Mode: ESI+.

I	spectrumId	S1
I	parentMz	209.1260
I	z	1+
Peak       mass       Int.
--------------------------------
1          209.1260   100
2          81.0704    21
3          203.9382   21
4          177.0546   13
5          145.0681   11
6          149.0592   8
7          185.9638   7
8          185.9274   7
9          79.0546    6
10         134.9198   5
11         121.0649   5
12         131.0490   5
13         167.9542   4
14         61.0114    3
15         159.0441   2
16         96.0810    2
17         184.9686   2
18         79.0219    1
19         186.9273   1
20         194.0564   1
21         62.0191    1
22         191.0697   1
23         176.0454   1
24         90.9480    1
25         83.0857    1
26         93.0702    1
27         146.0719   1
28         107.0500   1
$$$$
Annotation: Low-mass fragments fit 96.0810 C6H10N+, 81.0704 C6H9+. No confident formula. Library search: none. RT = 1.1 min

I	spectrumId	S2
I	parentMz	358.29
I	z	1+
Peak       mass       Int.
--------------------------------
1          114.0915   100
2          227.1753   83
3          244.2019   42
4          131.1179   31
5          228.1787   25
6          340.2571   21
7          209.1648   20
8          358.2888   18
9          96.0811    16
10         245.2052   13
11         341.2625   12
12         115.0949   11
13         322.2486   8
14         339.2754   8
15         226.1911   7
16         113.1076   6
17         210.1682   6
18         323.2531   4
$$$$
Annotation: Ion C18H37N4O3+, likely [M+H]+ of C18H36N4O3; structure open. The selected precursor is its M+1 isotope peak. Estimated probability 0.84. RT = 1.1 min

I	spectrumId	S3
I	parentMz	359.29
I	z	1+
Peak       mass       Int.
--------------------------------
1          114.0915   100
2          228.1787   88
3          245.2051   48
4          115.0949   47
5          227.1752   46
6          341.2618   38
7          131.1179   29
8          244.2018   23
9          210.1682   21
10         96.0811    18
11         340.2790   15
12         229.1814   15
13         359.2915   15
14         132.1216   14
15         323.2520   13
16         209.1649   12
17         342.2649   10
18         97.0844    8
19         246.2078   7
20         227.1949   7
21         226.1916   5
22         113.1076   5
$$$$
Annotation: Low-mass fragments fit 131.1179 C6H15N2O+, 114.0915 C6H12NO+, 96.0811 C6H10N+. No confident formula. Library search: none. RT = 1.1 min

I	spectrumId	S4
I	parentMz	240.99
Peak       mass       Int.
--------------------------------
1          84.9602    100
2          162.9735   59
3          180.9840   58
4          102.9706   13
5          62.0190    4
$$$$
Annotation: Reads as inorganic or metal-containing ion. Estimated probability 0.80. RT = 1.1 min

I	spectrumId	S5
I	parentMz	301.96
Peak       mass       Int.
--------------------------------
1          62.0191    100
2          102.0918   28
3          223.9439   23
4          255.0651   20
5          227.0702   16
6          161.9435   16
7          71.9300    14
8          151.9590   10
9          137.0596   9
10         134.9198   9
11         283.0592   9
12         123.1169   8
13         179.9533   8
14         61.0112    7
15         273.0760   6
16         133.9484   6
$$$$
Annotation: Reads as inorganic or metal-containing ion. Estimated probability 0.80. RT = 1.2 min

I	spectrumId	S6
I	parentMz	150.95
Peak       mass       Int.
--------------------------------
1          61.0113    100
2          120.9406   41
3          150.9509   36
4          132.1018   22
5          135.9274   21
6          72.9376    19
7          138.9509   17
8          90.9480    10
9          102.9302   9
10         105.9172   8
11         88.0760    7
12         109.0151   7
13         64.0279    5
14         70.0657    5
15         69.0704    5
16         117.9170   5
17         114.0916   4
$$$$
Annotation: Reads as inorganic or metal-containing ion. This scan alone may not settle the call. Estimated probability 0.78. RT = 1.2 min

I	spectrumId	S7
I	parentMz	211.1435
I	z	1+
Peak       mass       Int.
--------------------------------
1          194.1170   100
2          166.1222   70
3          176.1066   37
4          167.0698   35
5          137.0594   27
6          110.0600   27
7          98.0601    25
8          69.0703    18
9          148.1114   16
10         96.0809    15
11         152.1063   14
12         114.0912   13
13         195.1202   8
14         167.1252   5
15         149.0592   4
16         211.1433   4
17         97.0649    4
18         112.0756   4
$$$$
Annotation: Low-mass fragments fit 114.0912 C6H12NO+, 110.0600 C6H8NO+, 98.0601 C5H8NO+, 96.0809 C6H10N+, 69.0703 C5H9+. No confident formula. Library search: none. RT = 1.2 min

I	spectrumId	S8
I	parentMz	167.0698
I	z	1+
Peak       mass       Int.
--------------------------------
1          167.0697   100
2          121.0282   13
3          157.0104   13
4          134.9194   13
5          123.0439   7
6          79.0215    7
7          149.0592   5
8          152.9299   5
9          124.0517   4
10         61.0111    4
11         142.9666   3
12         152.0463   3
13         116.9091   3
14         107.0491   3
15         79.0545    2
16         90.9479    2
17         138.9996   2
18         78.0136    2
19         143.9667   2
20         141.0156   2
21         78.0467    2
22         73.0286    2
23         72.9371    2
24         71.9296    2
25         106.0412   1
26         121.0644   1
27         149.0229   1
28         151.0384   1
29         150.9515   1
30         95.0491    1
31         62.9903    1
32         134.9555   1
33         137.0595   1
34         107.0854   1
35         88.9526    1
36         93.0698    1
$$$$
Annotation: Low-mass fragments fit 107.0854 C8H11+, 107.0491 C7H7O+, 95.0491 C6H7O+, 93.0698 C7H9+, 79.0545 C6H7+, 73.0286 C3H5O2+. No confident formula. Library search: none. RT = 1.2 min

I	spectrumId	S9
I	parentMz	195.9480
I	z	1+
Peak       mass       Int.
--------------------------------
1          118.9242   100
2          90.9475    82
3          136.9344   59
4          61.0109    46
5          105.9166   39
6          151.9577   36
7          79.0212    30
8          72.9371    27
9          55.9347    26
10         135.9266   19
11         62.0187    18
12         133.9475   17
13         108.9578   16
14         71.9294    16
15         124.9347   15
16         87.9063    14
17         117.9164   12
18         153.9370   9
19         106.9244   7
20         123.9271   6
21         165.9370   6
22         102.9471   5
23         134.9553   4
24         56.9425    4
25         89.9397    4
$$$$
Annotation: Reads as inorganic or metal-containing ion. Estimated probability 0.80. RT = 1.2 min

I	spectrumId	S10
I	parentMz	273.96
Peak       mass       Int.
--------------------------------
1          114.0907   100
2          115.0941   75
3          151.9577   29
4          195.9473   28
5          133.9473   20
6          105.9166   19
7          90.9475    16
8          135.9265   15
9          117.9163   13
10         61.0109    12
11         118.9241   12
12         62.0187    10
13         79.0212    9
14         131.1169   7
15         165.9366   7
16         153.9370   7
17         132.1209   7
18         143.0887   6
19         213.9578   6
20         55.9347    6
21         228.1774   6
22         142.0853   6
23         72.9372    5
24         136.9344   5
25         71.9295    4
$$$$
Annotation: Reads as inorganic or metal-containing ion. Estimated probability 0.80. RT = 1.2 min

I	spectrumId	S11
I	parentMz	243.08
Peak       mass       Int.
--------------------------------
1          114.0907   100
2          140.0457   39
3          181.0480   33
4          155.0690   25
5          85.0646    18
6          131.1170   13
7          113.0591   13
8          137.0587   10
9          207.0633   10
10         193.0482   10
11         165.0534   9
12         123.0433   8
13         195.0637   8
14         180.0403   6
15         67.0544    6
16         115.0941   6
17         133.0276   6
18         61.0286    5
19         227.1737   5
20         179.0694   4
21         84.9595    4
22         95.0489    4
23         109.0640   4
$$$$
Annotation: Low-mass fragments fit 85.0646 C5H9O+, 67.0544 C5H7+. No confident formula. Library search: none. RT = 1.2 min

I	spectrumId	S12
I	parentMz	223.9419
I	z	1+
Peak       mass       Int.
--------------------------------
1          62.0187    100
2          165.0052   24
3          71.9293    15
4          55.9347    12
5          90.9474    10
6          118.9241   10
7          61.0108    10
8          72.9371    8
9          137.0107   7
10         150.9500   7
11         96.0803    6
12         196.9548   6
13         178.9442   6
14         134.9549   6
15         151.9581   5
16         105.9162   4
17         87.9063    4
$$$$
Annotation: Reads as inorganic or metal-containing ion. Estimated probability 0.80. RT = 1.2 min

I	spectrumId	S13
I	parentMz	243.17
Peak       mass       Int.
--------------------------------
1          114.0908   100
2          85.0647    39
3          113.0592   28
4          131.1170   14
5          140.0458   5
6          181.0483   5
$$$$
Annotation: Low-mass fragments fit 85.0647 C5H9O+. No confident formula. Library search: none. RT = 1.2 min

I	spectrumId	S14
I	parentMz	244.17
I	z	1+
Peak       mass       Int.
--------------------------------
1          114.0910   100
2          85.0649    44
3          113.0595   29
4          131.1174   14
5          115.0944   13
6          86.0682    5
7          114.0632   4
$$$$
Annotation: Low-mass fragments fit 85.0649 C5H9O+. No confident formula. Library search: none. RT = 1.2 min

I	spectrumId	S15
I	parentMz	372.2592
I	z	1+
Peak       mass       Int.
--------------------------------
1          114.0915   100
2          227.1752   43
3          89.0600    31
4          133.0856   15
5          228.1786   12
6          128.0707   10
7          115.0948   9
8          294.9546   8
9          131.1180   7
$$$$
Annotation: Low-mass fragments fit 131.1180 C6H15N2O+, 128.0707 C6H10NO2+, 114.0915 C6H12NO+, 89.0600 C4H9O2+. Possible markers: 89.0600 (polyethylene glycol unit). No confident formula. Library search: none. RT = 1.3 min

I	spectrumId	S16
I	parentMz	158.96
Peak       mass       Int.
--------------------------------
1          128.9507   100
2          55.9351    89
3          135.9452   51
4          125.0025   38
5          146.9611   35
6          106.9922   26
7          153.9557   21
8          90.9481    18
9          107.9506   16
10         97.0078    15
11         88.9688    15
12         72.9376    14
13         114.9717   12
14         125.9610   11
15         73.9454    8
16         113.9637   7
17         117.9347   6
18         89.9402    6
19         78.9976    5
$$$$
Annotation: Reads as inorganic or metal-containing ion. Estimated probability 0.80. RT = 1.3 min

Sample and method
Organism: Euphorbiaceae
MS platform: Q-Exactive Plus
Preparation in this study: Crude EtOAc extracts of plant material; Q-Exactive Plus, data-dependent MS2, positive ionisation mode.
Method: Q-Exactive Plus, ddMS2, positive mode
Material: plant crude extract
Setting: New Caledonia
Extract: ethyl acetate
Study: New Caledonian Euphorbiaceae part1
Accession: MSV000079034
